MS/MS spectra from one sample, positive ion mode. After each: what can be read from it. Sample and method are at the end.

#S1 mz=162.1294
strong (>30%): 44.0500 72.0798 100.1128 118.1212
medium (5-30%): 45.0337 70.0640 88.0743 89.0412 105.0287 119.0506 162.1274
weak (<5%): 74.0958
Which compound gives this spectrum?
Small ions: 72.0798 C4H10N+, 44.0500 C2H6N+.

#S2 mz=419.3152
strong (>30%): 57.0700 [C4H9+] 71.0856 [C5H11+] 85.1010 [C6H13+] 149.0217
medium (5-30%): 43.0547 [C3H7+] 72.0891 90.9776 115.0762 225.9102 281.8205 325.8037 378.8706 387.1338
weak (<5%): 215.8972 237.0729 368.7983
Identity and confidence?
Best ion formula, uncertain: C26H43O4+. This spectrum alone may not be enough to confirm it. Estimated probability 0.71.

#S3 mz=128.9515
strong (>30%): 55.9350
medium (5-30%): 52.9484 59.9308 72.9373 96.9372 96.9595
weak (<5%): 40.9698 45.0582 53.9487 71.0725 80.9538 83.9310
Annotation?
Reads as inorganic or metal-containing ion. Estimated probability 0.80.

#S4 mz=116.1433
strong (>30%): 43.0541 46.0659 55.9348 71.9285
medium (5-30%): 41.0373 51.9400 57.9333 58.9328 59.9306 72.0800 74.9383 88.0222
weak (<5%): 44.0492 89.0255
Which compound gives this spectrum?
Ion C7H18N+, likely [M+H]+ of C7H17N; structure open. Some main peaks are unassigned, so the spectrum may be mixed.

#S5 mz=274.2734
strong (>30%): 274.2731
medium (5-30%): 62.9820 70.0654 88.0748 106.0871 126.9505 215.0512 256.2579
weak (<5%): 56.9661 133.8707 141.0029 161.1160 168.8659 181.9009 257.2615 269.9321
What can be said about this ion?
Ion C16H36NO2+, likely [M+H]+ of C16H35NO2; structure open.

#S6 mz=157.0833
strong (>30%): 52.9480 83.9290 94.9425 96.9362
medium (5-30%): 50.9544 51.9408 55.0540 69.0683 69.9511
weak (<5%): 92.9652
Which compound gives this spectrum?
Reads as inorganic or metal-containing ion. Estimated probability 0.80.

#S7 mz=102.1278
strong (>30%): 46.0654 [C2H8N+] 58.0652 [C3H8N+] 74.0967 [C4H12N+] 102.1278 [C6H16N+ precursor]
medium (5-30%): 46.0295 57.0709 72.0809 [C4H10N+]
weak (<5%): 44.0504 60.0818 72.0512
What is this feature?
[M+H]+ of C6H15N, probably Triethylamine, CCN(CC)CC. Estimated probability 0.80.
Structure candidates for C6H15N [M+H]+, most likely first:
  Triethylamine, CCN(CC)CC 80%
  something else 20%

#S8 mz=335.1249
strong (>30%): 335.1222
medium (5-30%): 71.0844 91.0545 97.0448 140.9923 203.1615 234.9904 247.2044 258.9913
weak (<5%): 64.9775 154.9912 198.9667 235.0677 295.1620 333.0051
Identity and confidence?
Best ion formula, uncertain: C19H20NaO4+.

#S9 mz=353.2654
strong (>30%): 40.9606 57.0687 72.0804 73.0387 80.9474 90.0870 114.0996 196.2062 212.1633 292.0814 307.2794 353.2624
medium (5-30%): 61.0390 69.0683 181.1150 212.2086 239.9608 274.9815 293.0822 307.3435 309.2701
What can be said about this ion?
Small ions: 73.0387 C2H5N2O+, 72.0804 C4H10N+, 57.0687 C4H9+.

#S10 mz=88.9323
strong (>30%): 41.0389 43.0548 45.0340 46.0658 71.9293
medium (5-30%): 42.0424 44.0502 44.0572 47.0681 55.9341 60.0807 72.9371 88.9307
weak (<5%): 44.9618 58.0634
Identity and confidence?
Probably not a sample metabolite as such: iron adduct ion, FeHO2+. Estimated probability 0.97.

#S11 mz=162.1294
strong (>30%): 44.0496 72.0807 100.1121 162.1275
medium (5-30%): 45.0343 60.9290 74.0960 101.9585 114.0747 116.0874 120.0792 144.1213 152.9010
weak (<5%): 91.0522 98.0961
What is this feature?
Losses from the precursor: C2H6O to 116.0874. Small ions: 100.1121 C6H14N+, 74.0960 C4H12N+, 72.0807 C4H10N+, 44.0496 C2H6N+.

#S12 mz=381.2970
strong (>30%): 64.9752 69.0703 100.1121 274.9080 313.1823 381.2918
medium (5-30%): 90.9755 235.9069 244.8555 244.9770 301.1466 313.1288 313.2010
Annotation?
Small ions: 100.1121 C6H14N+, 69.0703 C5H9+.

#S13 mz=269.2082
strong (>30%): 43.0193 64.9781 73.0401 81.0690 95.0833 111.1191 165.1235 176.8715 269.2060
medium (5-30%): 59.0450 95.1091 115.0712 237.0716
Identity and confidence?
Unknown.

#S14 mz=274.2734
strong (>30%): 274.2733 [C16H36NO2+ precursor]
medium (5-30%): 45.0339 [C2H5O+] 57.0698 [C4H9+] 70.0660 [C4H8N+] 88.0763 [C4H10NO+] 106.0857 [C4H12NO2+] 165.8707 168.8658 225.0281 256.2603
weak (<5%): 43.0538 [C3H7+] 67.9362 72.0678 88.9741 102.0912 [C5H12NO+] 106.1059 106.1202 135.8686 144.0411 164.8745 214.1022 230.2433 256.9122 257.2523
Annotation?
Tentatively Lauryldiethanolamine, CCCCCCCCCCCCN(CCO)CCO or a related isomer (C16H35NO2, [M+H]+). Estimated probability 0.60.
Structure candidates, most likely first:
  Lauryldiethanolamine, CCCCCCCCCCCCN(CCO)CCO as [M+H]+ 39%
  Palmitic acid, CCCCCCCCCCCCCCCC(=O)O as [M+NH4]+ 17%
  something else 44%

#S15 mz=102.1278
strong (>30%): 46.0659 [C2H8N+] 58.0652 [C3H8N+] 74.0967 [C4H12N+] 102.1278 [C6H16N+ precursor]
medium (5-30%): 41.0392 [C3H5+] 44.0499 [C2H6N+] 72.0812 [C4H10N+]
weak (<5%): 46.0290 57.0694 [C4H9+] 74.0584
Which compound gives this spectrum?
[M+H]+ of C6H15N, probably Triethylamine, CCN(CC)CC. Estimated probability 0.80.
Structure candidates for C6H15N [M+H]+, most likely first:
  Triethylamine, CCN(CC)CC 80%
  something else 20%

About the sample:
Species: Homo sapiens
Acquired on: 6545 Q-TOF LC/MS
Title: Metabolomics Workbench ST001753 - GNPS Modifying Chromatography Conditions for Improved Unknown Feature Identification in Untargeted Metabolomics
Keywords: GNPS
